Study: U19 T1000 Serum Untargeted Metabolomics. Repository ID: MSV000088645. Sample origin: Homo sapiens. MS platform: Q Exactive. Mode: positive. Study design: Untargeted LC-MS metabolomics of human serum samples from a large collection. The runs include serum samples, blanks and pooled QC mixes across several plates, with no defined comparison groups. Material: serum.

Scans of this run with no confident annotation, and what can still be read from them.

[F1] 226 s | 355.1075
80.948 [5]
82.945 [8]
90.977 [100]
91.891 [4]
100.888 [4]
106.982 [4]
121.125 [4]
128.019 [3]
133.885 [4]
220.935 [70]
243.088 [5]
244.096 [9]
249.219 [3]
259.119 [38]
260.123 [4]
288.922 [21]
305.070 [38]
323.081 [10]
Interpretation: Composition C14H19N4O5S+; not identified further. This scan alone may not settle the call. Some main peaks are unassigned, so the spectrum may be mixed.

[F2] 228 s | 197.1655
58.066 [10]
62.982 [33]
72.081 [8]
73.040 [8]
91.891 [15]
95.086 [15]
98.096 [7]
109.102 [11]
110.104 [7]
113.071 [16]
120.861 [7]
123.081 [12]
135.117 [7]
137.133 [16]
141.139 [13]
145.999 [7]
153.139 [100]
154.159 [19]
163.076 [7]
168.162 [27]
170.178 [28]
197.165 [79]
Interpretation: Best ion formula, uncertain: C11H21N2O+. Estimated probability 0.66.
Candidates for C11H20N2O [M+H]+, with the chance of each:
  CC(C)=CCCC(C)=CCNC(N)=O (in silico) 10%
  not listed 90%
Annotated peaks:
  58.066 = C3H8N+ loss of C8H13NO
  72.081 = C4H10N+ loss of C7H11NO
  73.040 = C2H5N2O+ loss of C9H16
  95.086 = C7H11+ loss of C4H10N2O
  98.096 = C6H12N+ loss of C5H9NO
  109.102 = C8H13+ loss of C3H8N2O
  113.071 = C5H9N2O+ loss of C6H12
  123.081 = C8H11O+ loss of C3H10N2
  135.117 = C10H15+ loss of CH6N2O
  137.133 = C10H17+ loss of CH4N2O
  141.139 = C8H17N2+ loss of C3H4O
  153.139 = C9H17N2+ loss of C2H4O
  154.159 = C10H20N+ loss of HNCO
  197.165 = C11H21N2O+ precursor

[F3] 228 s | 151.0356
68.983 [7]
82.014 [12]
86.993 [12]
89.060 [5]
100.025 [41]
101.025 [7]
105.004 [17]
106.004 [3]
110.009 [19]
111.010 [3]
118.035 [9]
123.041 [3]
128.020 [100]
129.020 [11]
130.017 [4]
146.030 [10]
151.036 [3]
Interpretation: Probably not a sample metabolite as such: magnesium adduct ion, MgC5H7N2O2+. Estimated probability 0.79.

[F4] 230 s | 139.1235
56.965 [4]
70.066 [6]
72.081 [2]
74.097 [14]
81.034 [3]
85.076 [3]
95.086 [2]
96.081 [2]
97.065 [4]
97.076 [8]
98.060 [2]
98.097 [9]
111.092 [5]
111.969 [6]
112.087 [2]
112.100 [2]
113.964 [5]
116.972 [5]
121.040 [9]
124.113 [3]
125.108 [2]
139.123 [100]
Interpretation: Best ion formula, uncertain: C8H15N2+. This spectrum alone may not be enough to confirm it. Estimated probability 0.73.
Annotated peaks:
  70.066 = C4H8N+ loss of C4H7N
  72.081 = C4H10N+ loss of C4H5N
  74.097 = C4H12N+ loss of C4H3N
  85.076 = C4H9N2+ loss of C4H6
  95.086 = C7H11+ loss of CH4N2
  96.081 = C6H10N+ loss of C2H5N
  97.076 = C5H9N2+ loss of C3H6
  98.097 = C6H12N+ loss of C2H3N
  111.092 = C6H11N2+ loss of C2H4
  125.108 = C7H13N2+ loss of CH2
  139.123 = C8H15N2+ precursor

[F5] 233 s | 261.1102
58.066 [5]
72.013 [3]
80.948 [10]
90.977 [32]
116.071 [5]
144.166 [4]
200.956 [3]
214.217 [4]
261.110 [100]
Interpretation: Composition C13H18NaO4+; not identified further. Another ion of the same compound would help confirm this.

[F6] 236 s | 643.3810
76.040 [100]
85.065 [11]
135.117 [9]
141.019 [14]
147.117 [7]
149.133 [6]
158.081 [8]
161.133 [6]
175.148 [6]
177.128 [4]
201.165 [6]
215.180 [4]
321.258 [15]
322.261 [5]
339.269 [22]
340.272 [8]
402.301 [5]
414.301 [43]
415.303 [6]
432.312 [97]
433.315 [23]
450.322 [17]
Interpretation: Tentatively Glycochenodeoxycholic acid 3-glucuronide, CC(CCC(=O)NCC(=O)O)C1CCC2C3C(O)CC4CC(OC5OC(C(=O)O)C(O)C(O)C5O)CCC4(C)C3CCC12C or a related isomer (C32H51NO11, [M+NH4]+). Likely class: Steroids and steroid derivatives. Estimated probability 0.53.
Candidates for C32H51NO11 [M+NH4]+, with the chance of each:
  Glycochenodeoxycholic acid 3-glucuronide, CC(CCC(=O)NCC(=O)O)C1CCC2C3C(O)CC4CC(OC5OC(C(=O)O)C(O)C(O)C5O)CCC4(C)C3CCC12C 33%
  not listed 67%
Annotated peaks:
  76.040 = C2H6NO2+
  85.065 = C5H9O+
  135.117 = C10H15+
  141.019 = C6H5O4+
  147.117 = C11H15+
  149.133 = C11H17+
  158.081 = C7H12NO3+
  161.133 = C12H17+
  175.148 = C13H19+
  177.128 = C12H17O+
  201.165 = C15H21+
  215.180 = C16H23+
  321.258 = C24H33+
  339.269 = C24H35O+
  402.301 = C25H40NO3+
  414.301 = C26H40NO3+
  432.312 = C26H42NO4+
  450.322 = C26H44NO5+ loss of C6H11NO6

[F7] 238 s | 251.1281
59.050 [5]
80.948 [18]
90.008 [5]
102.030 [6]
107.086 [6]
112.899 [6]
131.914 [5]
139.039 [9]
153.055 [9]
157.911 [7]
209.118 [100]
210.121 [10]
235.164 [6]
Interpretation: Composition C14H19O4+; not identified further. This scan alone may not settle the call. Estimated probability 0.91.
Annotated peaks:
  59.050 = C3H7O+ loss of C11H12O3
  107.086 = C8H11+ loss of C6H8O4
  139.039 = C7H7O3+ loss of C7H12O
  153.055 = C8H9O3+ loss of C6H10O
  209.118 = C12H17O3+ loss of C2H2O

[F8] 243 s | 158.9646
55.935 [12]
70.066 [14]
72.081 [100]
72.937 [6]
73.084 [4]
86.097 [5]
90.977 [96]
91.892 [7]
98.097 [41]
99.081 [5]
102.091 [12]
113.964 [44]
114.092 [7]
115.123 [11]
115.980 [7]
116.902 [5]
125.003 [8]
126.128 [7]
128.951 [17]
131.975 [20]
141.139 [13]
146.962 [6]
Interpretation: Reads as inorganic or metal-containing ion. This scan alone may not settle the call. Estimated probability 0.78.

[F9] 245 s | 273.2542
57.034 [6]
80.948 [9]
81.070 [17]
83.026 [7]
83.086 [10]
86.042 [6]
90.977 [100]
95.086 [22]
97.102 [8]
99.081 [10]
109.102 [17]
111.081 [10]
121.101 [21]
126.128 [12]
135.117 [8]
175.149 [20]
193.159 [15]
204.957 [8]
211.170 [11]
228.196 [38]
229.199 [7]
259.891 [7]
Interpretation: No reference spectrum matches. No confident formula. Neutral losses: C2H7N to 228.196. By mass alone: 126.128 C8H16N+, 109.102 C8H13+, 99.081 C6H11O+, 97.102 C7H13+, 95.086 C7H11+, 83.086 C6H11+, 81.070 C6H9+, 57.034 C3H5O+.

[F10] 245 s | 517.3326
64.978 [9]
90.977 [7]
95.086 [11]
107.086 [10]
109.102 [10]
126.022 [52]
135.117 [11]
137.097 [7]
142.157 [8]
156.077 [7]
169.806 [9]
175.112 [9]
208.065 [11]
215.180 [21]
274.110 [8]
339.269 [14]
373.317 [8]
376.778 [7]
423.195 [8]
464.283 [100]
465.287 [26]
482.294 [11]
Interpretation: Tentatively Taurochenodeoxycholic acid, CC(CCC(=O)NCCS(=O)(=O)O)C1CCC2C3C(O)CC4CC(O)CCC4(C)C3CCC12C or a related isomer (C26H45NO6S, [M+NH4]+). Estimated probability 0.56.
Candidates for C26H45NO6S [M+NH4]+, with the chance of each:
  Taurochenodeoxycholic acid, CC(CCC(=O)NCCS(=O)(=O)O)C1CCC2C3C(O)CC4CC(O)CCC4(C)C3CCC12C 10%
  Taurodeoxycholic acid, CC(CCC(=O)NCCS(=O)(=O)O)C1CCC2C3CCC4CC(O)CCC4(C)C3CC(O)C12C 8%
  CC(CCC(=O)NCCS(=O)(=O)O)C1CCC2C3C(O)CC4C(O)CCCC4(C)C3CCC12C 5%
  not listed 77%
Annotated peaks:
  95.086 = C7H11+
  107.086 = C8H11+
  109.102 = C8H13+
  126.022 = C2H8NO3S+
  135.117 = C10H15+
  137.097 = C9H13O+
  175.112 = C12H15O+
  208.065 = C7H14NO4S+
  215.180 = C16H23+
  339.269 = C24H35O+ loss of C2H14N2O5S
  464.283 = C26H42NO4S+ loss of 2 H2O + NH3
  482.294 = C26H44NO5S+ loss of H2O + NH3

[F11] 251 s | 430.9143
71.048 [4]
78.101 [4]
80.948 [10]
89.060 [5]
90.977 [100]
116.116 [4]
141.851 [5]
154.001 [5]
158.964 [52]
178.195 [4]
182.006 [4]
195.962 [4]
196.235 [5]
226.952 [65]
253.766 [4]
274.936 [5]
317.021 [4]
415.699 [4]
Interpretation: Probably not a sample metabolite as such: salt cluster ion, C6H6O12Na7+. Estimated probability 0.84.

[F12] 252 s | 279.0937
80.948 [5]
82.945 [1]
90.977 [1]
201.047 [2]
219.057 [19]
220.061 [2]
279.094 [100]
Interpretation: Best ion formula, uncertain: C18H16OP+.

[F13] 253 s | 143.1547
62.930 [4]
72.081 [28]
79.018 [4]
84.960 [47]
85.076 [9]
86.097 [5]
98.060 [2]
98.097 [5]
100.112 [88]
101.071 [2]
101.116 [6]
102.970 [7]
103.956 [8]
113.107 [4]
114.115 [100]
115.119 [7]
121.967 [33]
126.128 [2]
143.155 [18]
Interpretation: Likely formula C8H18N2 ([M+H]+, ion C8H19N2+). Estimated probability 0.75.
Annotated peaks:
  72.081 = C4H10N+ loss of C4H9N
  85.076 = C4H9N2+ loss of C4H10
  86.097 = C5H12N+ loss of C3H7N
  98.097 = C6H12N+ loss of C2H7N
  100.112 = C6H14N+ loss of C2H5N
  143.155 = C8H19N2+ precursor

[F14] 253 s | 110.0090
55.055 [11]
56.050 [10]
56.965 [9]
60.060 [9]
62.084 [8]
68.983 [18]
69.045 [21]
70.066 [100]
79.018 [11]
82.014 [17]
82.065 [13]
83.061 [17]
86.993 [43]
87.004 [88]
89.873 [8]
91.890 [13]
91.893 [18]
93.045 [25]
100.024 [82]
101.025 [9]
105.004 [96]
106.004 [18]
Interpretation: Probably not a sample metabolite as such: magnesium adduct ion, MgC3H4NO2+. Estimated probability 0.78.

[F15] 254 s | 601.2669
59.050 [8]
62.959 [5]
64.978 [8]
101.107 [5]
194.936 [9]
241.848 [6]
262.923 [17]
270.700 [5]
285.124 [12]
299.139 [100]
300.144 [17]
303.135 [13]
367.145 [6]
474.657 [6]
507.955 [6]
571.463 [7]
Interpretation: Likely formula C33H36N4O7 ([M+H]+, ion C33H37N4O7+). Likely class: Tetrapyrroles and derivatives. Estimated probability 0.88.
Annotated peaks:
  59.050 = C3H7O+
  101.107 = C5H13N2+
  285.124 = C16H17N2O3+
  299.139 = C17H19N2O3+
  303.135 = C16H19N2O4+
  367.145 = C24H19N2O2+

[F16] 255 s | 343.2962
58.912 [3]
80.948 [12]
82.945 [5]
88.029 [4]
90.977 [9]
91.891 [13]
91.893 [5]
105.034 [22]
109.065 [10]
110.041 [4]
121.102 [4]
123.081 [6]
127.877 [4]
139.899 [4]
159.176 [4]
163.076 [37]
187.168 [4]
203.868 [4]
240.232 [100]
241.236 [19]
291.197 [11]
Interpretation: Composition C19H39N2O3+; not identified further. Likely class: Carboxylic acids and derivatives. This scan alone may not settle the call. Estimated probability 0.97.
Annotated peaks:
  105.034 = C7H5O+
  109.065 = C7H9O+
  123.081 = C8H11O+
  163.076 = C10H11O2+ loss of C9H28N2O
  240.232 = C15H30NO+ loss of C4H9NO2

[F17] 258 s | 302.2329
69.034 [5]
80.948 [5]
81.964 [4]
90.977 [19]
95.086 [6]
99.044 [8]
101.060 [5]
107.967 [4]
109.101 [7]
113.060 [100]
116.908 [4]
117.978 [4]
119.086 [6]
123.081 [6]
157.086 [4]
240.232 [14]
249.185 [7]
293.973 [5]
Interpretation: Likely formula C16H28O4 ([M+NH4]+, ion C16H32NO4+). Estimated probability 0.89.
Annotated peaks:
  69.034 = C4H5O+
  95.086 = C7H11+
  99.044 = C5H7O2+
  101.060 = C5H9O2+
  109.101 = C8H13+ loss of C8H19NO4
  113.060 = C6H9O2+ loss of C10H23NO2
  119.086 = C9H11+ loss of C7H21NO4
  123.081 = C8H11O+ loss of C8H21NO3
  157.086 = C8H13O3+ loss of C8H19NO
  240.232 = C15H30NO+ loss of CH2O3
  249.185 = C16H25O2+ loss of 2 H2O + NH3

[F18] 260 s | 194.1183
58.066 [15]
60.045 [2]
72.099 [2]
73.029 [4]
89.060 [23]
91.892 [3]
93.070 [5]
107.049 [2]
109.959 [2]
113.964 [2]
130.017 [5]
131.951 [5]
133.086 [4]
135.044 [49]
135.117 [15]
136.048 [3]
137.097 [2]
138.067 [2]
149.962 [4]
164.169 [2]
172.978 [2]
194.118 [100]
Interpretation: Best ion formula, uncertain: C11H16NO2+. Estimated probability 0.80.
Candidates, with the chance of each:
  (3-carboxyphenyl)methyl-trimethylazanium, C[N+](C)(C)Cc1cccc(C(=O)O)c1 as [M]+ 30%
  (4-carboxyphenyl)methyl-trimethylazanium, C[N+](C)(C)Cc1ccc(C(=O)O)cc1 as [M]+ 17%
  1,3-Benzodioxolylbutanamine, CCC(N)Cc1ccc2c(c1)OCO2 as [M+H]+ 7%
  not listed 46%
Annotated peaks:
  58.066 = C3H8N+ loss of C8H8O2
  73.029 = C3H5O2+ loss of C8H11N
  93.070 = C7H9+ loss of C4H7NO2
  135.044 = C8H7O2+ loss of C3H9N
  135.117 = C10H15+ loss of CHNO2
  137.097 = C9H13O+ loss of C2H3NO
  194.118 = C11H16NO2+ precursor

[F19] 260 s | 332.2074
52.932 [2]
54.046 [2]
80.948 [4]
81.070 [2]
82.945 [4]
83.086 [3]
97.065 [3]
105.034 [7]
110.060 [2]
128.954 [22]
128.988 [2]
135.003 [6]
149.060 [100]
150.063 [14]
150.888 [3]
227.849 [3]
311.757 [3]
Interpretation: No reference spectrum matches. Candidate ion formulas, none certain: C16H30NO6+, score 0.26.

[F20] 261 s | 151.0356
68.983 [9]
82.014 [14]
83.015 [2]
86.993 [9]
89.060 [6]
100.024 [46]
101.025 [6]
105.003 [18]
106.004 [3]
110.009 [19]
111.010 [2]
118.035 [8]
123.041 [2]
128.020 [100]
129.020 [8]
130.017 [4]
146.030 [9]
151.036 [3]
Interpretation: Probably not a sample metabolite as such: magnesium adduct ion, MgC5H7N2O2+. Estimated probability 0.79.

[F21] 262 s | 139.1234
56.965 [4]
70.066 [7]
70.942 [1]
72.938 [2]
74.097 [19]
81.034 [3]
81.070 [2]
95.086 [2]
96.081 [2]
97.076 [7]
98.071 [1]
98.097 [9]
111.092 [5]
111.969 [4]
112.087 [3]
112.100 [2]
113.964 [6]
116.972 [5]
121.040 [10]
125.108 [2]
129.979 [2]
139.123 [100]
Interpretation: Best ion formula, uncertain: C8H15N2+. This scan alone may not settle the call. Estimated probability 0.72.
Annotated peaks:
  70.066 = C4H8N+ loss of C4H7N
  74.097 = C4H12N+ loss of C4H3N
  81.070 = C6H9+ loss of C2H6N2
  95.086 = C7H11+ loss of CH4N2
  96.081 = C6H10N+ loss of C2H5N
  97.076 = C5H9N2+ loss of C3H6
  98.097 = C6H12N+ loss of C2H3N
  111.092 = C6H11N2+ loss of C2H4
  125.108 = C7H13N2+ loss of CH2
  139.123 = C8H15N2+ precursor

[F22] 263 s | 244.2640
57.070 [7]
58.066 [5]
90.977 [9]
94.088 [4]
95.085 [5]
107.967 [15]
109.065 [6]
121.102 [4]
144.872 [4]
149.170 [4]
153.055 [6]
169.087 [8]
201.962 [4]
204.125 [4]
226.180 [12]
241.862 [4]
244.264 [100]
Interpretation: Composition C15H34NO+; not identified further. This scan alone may not settle the call.
